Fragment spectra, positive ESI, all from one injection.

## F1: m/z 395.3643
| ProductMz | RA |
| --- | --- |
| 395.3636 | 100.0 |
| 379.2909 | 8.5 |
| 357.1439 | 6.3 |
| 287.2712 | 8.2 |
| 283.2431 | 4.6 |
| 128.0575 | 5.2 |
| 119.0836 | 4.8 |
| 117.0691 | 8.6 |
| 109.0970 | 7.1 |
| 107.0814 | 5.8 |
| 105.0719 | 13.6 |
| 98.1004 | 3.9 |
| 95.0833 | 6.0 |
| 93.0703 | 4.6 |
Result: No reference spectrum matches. Formula: undetermined. Fragments with one fitting formula: 93.0703 C7H9+. tR 1778 s.

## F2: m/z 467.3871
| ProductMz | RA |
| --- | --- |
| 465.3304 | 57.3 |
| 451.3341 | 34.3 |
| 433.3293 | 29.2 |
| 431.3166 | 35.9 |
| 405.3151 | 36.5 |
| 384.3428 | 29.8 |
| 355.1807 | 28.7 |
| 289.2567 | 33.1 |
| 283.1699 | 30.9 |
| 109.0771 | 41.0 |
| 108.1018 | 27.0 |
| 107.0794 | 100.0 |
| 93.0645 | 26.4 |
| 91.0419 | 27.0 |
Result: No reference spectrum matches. Formula: undetermined. Fragments with one fitting formula: 109.0771 C6H9N2+, 107.0794 C3H11N2O2+. tR 1811 s.

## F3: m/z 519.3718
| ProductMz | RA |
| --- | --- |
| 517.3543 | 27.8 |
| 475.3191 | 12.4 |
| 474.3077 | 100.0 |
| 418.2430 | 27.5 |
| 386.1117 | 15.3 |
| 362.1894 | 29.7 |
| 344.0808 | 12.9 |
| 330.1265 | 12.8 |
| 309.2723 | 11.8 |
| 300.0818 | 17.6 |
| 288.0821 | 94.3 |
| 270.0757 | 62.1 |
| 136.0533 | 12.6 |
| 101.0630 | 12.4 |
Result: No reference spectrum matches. Formula: undetermined. Mass differences fit C2H7N to 474.3077. tR 1853 s.

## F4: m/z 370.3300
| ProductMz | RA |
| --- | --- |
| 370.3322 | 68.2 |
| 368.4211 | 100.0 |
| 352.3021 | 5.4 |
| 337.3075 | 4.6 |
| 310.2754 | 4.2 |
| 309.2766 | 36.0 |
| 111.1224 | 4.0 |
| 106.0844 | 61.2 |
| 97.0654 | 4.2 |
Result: Tentative composition C22H44NO3+. This scan alone may not settle the call. tR 1668 s.

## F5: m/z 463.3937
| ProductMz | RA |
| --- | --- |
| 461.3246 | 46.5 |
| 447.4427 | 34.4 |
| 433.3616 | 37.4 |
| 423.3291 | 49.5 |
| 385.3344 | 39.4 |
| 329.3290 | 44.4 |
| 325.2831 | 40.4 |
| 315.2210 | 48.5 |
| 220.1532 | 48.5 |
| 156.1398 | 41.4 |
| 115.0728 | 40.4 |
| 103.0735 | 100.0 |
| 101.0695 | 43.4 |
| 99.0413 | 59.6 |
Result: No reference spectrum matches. Formula: undetermined. Fragments with one fitting formula: 101.0695 C4H9N2O+. tR 1959 s.

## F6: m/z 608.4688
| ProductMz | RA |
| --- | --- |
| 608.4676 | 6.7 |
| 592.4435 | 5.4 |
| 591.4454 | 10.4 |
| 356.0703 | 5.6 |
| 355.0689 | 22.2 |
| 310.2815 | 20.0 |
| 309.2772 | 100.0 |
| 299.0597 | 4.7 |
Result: C32H66NO9+; most likely C32H62O9 as [M+NH4]+. No structure assigned. This scan alone may not settle the call. Estimated probability 0.83. tR 1892 s.
Peaks: 309.2772 C20H37O2+ | 591.4454 C32H63O9+ (loss of NH3) | 592.4435 C31H62NO9+ (loss of CH4) | 608.4676 precursor
Structure candidates for C32H62O9 [M+NH4]+, most likely first: CCCCCCCCC=CCCCCCCCC(=O)OCCOCCOCCOCCOCCOCCOCCO (in silico) 14% | other 86%

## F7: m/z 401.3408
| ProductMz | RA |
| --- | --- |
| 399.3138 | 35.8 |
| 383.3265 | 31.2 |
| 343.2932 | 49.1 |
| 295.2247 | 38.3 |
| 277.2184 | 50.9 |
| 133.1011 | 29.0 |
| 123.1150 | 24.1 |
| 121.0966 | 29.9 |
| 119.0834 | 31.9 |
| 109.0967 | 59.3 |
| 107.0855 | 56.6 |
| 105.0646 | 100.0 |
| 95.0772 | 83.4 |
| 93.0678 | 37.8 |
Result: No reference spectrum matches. Formula: undetermined. Mass differences fit H2O to 383.3265. tR 1897 s.

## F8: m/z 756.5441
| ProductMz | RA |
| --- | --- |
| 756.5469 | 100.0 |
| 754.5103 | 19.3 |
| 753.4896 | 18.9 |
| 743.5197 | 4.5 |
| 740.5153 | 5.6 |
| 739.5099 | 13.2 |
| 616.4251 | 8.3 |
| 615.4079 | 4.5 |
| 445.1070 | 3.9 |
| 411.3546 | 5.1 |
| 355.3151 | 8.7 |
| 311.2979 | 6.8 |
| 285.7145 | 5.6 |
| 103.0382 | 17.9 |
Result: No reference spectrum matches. Formula: undetermined. Mass differences fit NH3 to 739.5099. Fragments with one fitting formula: 103.0382 C4H7O3+. tR 1812 s.

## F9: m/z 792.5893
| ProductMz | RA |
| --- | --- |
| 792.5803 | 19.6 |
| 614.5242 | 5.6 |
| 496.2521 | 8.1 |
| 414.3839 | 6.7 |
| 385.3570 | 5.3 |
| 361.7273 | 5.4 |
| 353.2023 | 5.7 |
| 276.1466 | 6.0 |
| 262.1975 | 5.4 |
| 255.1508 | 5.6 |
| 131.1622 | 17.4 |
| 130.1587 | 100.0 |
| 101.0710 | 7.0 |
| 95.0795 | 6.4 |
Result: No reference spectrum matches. Formula: undetermined. Fragments with one fitting formula: 130.1587 C8H20N+, 101.0710 C4H9N2O+. tR 2056 s.

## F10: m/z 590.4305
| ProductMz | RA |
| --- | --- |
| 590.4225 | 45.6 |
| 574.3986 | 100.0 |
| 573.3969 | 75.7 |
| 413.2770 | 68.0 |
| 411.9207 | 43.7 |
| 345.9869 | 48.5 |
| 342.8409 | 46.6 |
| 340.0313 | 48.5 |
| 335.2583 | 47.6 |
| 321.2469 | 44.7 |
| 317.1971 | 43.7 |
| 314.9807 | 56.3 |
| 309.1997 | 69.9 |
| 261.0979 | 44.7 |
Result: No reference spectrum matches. Formula: undetermined. Mass differences fit NH3 to 573.3969. tR 2426 s.

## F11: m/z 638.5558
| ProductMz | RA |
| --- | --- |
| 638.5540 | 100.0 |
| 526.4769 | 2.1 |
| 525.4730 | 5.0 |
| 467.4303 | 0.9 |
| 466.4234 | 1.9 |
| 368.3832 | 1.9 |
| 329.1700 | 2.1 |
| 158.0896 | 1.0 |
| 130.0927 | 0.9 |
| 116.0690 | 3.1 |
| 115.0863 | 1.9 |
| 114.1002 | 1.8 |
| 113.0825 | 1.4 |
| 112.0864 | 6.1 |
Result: Tentative composition C36H72N5O4+. Class: Carboxylic acids and derivatives. Estimated probability 0.81. tR 1652 s.
Peaks: 112.0864 C5H10N3+ | 113.0825 C4H9N4+ | 114.1002 C5H12N3+ | 115.0863 C5H11N2O+ | 116.0690 C5H10NO2+ | 329.1700 C20H25O4+ | 368.3832 C24H50NO+ | 466.4234 C29H56NO3+ (loss of C7H16N4O) | 467.4303 C27H55N4O2+ (loss of C9H17NO2) | 638.5540 precursor
Structure candidates for C36H71N5O4 [M+H]+, most likely first: CCCCCCCCCCCCCCCCCCCCCCCC(=O)NC(CC(C)C)C(=O)NC(CCCNC(=N)N)C(=O)O (in silico) 10% | CCCCCCCCCCCCCCCCCCCCCCCCC(=O)NC(C(=O)NC(CCCNC(=N)N)C(=O)O)C(C)C (in silico) 7% | other 83%

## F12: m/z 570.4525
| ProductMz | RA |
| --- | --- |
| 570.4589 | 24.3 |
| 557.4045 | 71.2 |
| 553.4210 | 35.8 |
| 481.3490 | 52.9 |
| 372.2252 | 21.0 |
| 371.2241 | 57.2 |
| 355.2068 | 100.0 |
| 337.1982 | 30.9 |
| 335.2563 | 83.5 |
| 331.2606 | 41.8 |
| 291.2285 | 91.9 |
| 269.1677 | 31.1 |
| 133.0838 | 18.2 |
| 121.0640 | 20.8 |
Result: Tentative composition C29H64NO9+. This scan alone may not settle the call. Much of the strong signal is not assigned to this ion. tR 1696 s.

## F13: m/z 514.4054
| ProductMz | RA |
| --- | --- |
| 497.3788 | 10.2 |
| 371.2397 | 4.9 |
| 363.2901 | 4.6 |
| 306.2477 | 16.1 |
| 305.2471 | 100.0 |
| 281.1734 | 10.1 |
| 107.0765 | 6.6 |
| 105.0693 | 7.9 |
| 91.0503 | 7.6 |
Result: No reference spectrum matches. Formula candidates: C28H56N3O3S+ 0.13. Mass differences fit NH3 to 497.3788. tR 1824 s.

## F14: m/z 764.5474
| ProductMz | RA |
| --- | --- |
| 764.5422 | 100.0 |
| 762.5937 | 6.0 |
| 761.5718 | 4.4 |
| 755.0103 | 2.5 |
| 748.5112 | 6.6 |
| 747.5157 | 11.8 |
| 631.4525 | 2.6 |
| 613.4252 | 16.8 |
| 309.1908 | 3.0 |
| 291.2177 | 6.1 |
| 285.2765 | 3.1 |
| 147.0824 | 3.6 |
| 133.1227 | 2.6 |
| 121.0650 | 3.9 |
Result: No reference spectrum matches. Formula: undetermined. Mass differences fit NH3 to 747.5157. Fragments with one fitting formula: 133.1227 C7H17O2+. tR 1683 s.

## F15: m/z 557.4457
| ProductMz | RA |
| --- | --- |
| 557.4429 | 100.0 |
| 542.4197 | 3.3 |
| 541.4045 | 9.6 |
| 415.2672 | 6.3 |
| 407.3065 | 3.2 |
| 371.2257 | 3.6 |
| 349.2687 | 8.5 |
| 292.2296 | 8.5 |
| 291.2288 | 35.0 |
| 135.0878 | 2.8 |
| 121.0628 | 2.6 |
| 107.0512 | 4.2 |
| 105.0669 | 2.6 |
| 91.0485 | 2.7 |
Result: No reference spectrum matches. Formula candidates: C30H61N4O3S+ 0.08. tR 1859 s.

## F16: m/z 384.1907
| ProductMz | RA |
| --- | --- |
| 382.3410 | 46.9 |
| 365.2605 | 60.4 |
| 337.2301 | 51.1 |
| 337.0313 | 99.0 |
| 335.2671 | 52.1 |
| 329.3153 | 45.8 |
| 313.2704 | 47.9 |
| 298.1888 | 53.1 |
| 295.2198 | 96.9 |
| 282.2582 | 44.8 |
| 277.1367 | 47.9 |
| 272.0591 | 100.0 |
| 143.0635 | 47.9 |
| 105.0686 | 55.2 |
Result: Tentative composition C24H27NNaO2+. Another ion of the same compound would help confirm this. Much of the strong signal is not assigned to this ion. tR 1738 s.

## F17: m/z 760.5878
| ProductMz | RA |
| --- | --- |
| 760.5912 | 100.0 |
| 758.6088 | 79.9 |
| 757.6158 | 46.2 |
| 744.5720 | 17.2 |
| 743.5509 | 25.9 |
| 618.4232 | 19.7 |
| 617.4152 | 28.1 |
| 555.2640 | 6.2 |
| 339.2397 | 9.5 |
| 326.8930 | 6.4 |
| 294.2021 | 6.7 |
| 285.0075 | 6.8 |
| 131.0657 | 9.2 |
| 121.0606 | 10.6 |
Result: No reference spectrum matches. Formula: undetermined. Mass differences fit NH3 to 743.5509. tR 2089 s.

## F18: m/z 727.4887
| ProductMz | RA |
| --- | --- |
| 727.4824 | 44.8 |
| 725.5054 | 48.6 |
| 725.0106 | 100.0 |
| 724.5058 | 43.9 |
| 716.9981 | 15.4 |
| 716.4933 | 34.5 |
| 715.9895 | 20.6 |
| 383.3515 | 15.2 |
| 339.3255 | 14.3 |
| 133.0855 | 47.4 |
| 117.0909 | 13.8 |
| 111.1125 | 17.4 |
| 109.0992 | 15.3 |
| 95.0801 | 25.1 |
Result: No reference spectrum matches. Formula: undetermined. tR 1910 s.

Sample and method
Organism or sample type: Bacteria (unidentified marine isolate)
Mass spectrometer: micrOTOF-Q II
Preparation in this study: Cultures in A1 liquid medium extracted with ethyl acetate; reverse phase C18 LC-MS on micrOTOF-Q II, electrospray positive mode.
Insecticidal activity class: C
Material: bacterial culture extract
Medium: A1 liquid medium
Extract: ethyl acetate
Method: C18 reverse phase, ESI positive, micrOTOF-Q II
Data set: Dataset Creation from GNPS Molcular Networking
Tags: Marine, Bacteria
